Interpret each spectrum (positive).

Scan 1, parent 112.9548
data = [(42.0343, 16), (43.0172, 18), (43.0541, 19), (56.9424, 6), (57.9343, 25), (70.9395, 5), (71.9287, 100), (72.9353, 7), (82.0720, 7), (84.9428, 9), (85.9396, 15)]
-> Reads as inorganic or metal-containing ion.

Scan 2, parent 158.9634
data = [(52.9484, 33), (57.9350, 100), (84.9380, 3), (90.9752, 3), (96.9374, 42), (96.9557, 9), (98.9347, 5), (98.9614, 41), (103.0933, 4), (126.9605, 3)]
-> Reads as inorganic or metal-containing ion.

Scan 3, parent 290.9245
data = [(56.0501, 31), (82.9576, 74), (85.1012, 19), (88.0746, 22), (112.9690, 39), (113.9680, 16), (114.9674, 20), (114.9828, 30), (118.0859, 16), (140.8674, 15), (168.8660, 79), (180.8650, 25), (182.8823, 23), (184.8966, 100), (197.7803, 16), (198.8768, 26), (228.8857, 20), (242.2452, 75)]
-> Low-mass fragments fit 85.1012 C6H13+.

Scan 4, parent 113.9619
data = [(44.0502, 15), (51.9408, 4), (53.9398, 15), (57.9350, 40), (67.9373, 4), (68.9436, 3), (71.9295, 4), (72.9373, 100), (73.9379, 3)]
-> Reads as inorganic or metal-containing ion.

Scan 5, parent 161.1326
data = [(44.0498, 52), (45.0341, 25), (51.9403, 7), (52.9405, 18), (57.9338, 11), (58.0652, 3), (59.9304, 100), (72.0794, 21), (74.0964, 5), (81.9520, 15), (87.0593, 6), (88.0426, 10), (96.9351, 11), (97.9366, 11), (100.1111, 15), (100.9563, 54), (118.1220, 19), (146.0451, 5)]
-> No confident match or formula.

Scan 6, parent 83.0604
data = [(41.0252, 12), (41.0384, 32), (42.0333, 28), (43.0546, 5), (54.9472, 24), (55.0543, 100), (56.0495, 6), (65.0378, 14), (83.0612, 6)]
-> Likely formula C4H6N2 ([M+H]+, ion C4H7N2+).

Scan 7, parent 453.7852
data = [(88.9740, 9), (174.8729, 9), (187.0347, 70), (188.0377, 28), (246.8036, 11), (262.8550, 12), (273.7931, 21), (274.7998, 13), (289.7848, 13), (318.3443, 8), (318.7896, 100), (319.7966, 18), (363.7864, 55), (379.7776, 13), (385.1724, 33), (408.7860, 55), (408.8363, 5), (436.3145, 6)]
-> Reads as inorganic or metal-containing ion.

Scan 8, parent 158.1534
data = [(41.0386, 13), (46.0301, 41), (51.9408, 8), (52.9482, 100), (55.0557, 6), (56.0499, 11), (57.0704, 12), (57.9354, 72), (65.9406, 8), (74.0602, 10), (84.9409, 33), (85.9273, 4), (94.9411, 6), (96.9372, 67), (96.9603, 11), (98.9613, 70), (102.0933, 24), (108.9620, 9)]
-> Low-mass fragments fit 74.0602 C3H8NO+, 56.0499 C3H6N+, 41.0386 C3H5+.

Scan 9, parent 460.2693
data = [(46.0657, 100, "C2H8N+"), (47.0687, 10), (57.0689, 5, "C4H9+"), (64.9779, 8), (111.1207, 6), (114.9590, 7), (119.0847, 28, "C9H11+"), (135.0820, 8), (169.0517, 9), (227.1373, 8), (254.8940, 6), (301.1439, 6, "C18H21O4+"), (323.8159, 6), (353.8143, 6), (368.7945, 5), (393.1720, 11), (427.8272, 12), (428.3604, 6)]
-> Best ion formula, uncertain: C26H38NO6+.

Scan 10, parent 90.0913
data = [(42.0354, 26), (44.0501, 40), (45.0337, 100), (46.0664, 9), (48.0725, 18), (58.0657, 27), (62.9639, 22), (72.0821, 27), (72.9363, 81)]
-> Likely formula C4H11NO ([M+H]+, ion C4H12NO+).

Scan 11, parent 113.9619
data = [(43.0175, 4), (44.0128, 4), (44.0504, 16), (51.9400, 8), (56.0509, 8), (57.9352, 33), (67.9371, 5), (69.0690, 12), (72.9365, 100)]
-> Reads as inorganic or metal-containing ion.

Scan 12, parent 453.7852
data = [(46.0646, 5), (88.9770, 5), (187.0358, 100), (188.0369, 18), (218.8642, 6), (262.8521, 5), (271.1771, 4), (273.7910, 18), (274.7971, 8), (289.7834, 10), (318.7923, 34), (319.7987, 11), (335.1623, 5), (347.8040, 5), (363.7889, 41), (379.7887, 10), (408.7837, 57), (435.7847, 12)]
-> Reads as inorganic or metal-containing ion.

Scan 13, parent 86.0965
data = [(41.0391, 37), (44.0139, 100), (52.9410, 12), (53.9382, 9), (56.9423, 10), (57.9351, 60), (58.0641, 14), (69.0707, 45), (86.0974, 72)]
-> Ion formula C5H12N+; adduct and structure open. This scan alone may not settle the call.

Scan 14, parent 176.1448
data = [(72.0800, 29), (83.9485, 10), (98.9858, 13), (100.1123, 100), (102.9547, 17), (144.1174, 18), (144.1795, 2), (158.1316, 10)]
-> Neutral losses: CH4O to 144.1174.

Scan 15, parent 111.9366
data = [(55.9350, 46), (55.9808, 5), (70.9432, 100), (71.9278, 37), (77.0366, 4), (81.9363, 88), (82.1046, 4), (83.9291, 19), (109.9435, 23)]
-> Reads as inorganic or metal-containing ion.

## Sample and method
Organism or sample type: Homo sapiens
MS platform: 6545 Q-TOF LC/MS
Title: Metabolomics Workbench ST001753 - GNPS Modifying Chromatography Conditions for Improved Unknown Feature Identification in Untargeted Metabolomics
Tags: GNPS
